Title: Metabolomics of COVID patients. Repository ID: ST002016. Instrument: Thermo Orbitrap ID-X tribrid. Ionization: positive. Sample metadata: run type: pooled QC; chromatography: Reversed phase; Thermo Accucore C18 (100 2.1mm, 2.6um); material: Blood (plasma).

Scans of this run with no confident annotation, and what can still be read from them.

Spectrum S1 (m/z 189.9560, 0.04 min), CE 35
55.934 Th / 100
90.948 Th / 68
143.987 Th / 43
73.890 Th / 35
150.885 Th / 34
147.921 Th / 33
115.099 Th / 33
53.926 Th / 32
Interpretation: Likely inorganic or metal-containing ion. (p = 0.65)

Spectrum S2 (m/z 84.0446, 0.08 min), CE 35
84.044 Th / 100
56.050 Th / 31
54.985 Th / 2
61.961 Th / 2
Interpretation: Likely formula C4H5NO ([M+H]+, ion C4H6NO+). (p = 0.79).
Annotated peaks: 56.050 C3H6N+; 84.044 C4H6NO+ precursor

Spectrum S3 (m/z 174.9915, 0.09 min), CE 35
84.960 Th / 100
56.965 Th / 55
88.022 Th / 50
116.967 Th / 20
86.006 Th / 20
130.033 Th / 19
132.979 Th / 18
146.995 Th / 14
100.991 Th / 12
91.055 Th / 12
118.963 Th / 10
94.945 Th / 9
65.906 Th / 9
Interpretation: Losses from the precursor: C2H2O3 to 100.991.

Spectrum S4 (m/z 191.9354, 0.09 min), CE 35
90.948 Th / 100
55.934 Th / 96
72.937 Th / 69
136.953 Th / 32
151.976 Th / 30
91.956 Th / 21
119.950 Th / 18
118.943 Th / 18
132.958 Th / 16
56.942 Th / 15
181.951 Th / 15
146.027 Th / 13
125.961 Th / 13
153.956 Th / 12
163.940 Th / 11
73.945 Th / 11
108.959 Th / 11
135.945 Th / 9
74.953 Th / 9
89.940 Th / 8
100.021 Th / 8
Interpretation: Likely inorganic or metal-containing ion. (p = 0.80)

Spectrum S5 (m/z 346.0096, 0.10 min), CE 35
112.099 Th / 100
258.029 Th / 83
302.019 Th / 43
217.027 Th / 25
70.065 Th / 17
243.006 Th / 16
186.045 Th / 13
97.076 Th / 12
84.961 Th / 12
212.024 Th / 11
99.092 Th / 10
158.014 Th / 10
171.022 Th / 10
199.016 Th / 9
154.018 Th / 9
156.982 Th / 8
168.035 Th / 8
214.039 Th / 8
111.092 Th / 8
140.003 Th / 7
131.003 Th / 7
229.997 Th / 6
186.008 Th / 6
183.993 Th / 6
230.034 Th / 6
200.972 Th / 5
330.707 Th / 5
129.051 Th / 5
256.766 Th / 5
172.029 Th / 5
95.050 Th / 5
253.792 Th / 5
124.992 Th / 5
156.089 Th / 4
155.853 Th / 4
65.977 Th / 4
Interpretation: Likely iron adduct ion: FeC10H14N2O8+. (p = 0.83)

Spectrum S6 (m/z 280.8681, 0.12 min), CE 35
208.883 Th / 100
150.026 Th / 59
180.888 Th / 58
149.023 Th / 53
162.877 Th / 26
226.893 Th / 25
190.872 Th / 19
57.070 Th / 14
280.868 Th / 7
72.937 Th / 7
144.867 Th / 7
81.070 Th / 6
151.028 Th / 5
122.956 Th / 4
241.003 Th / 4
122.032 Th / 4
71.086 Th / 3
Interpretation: Likely inorganic or metal-containing ion. (p = 0.80)

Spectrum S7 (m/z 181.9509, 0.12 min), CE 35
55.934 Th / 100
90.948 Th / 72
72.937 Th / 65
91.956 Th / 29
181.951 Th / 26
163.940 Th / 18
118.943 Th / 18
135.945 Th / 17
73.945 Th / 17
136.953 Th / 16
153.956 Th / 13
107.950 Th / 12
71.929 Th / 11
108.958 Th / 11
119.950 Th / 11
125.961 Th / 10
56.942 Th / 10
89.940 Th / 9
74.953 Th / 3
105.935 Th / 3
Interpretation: Likely inorganic or metal-containing ion. (p = 0.80)

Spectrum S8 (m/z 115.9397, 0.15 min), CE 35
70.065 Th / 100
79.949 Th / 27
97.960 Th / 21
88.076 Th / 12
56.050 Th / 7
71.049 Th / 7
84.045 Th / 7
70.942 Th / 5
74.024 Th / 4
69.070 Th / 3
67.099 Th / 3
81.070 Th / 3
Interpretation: No confident match or formula. The spectrum may be mixed.

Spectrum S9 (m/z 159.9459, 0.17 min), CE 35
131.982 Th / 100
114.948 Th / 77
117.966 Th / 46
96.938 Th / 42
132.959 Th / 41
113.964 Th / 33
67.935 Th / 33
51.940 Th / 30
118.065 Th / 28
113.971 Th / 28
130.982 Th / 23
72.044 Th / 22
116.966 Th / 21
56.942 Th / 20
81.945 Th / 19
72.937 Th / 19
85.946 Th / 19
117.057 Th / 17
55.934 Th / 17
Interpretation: Likely inorganic or metal-containing ion. (p = 0.80)

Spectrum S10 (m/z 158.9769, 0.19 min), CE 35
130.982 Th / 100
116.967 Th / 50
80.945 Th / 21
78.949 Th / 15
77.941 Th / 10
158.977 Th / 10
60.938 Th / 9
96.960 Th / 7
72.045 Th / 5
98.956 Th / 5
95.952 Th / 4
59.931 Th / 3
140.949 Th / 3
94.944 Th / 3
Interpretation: Likely inorganic or metal-containing ion. (p = 0.80)

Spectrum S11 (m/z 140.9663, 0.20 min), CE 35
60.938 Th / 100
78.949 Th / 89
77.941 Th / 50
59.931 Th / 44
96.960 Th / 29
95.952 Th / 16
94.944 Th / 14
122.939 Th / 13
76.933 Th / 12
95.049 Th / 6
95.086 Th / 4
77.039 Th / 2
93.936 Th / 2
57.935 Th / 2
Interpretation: Likely inorganic or metal-containing ion. (p = 0.80)

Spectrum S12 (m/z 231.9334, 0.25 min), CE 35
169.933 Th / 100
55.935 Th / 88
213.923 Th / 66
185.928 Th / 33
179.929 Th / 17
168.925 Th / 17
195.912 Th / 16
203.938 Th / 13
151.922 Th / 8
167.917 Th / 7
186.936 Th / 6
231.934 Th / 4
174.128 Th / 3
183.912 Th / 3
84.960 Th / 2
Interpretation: Likely inorganic or metal-containing ion. (p = 0.80)

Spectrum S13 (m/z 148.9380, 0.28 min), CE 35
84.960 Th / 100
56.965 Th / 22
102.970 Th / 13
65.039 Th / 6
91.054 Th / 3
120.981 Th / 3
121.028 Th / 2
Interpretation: Likely inorganic or metal-containing ion. (p = 0.80) The spectrum may be mixed.

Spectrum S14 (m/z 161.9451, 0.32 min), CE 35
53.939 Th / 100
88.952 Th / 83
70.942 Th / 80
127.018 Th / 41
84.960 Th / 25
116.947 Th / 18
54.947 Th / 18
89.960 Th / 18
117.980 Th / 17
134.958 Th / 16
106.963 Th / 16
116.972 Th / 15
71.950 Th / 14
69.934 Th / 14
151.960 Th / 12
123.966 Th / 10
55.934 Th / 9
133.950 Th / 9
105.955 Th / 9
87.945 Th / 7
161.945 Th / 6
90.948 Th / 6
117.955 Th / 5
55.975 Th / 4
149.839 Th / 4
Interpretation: Likely inorganic or metal-containing ion. (p = 0.80)

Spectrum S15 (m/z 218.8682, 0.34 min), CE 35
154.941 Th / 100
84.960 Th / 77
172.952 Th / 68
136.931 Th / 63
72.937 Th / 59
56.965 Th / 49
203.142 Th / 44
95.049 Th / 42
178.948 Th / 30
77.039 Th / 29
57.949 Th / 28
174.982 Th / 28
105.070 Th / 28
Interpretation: Likely inorganic or metal-containing ion. (p = 0.80)

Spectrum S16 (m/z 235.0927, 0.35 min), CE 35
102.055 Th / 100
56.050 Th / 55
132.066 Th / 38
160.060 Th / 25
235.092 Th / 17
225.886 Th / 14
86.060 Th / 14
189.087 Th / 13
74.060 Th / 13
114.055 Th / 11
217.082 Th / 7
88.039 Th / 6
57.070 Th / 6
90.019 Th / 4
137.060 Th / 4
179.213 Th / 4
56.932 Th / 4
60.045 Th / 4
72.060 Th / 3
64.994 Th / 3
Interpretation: [M+H]+ of C8H14N2O6; best candidate, uncertain: Ethylenediaminetriacetic acid, O=C(O)CNCCN(CC(=O)O)CC(=O)O. Class: Carboxylic acids and derivatives. (p = 0.70).
Annotated peaks: 56.050 C3H6N+; 57.070 C4H9+; 74.060 C3H8NO+; 86.060 C4H8NO+; 88.039 C3H6NO2+; 90.019 C2H4NO3+; 102.055 C4H8NO2+; 114.055 C5H8NO2+; 132.066 C5H10NO3+; 160.060 C6H10NO4+; 189.087 C7H13N2O4+; 217.082 C8H13N2O5+; 235.092 C8H15N2O6+ precursor
Structure candidates for C8H14N2O6 [M+H]+, most likely first: Ethylenediaminetriacetic acid, O=C(O)CNCCN(CC(=O)O)CC(=O)O (70%); not listed (30%)
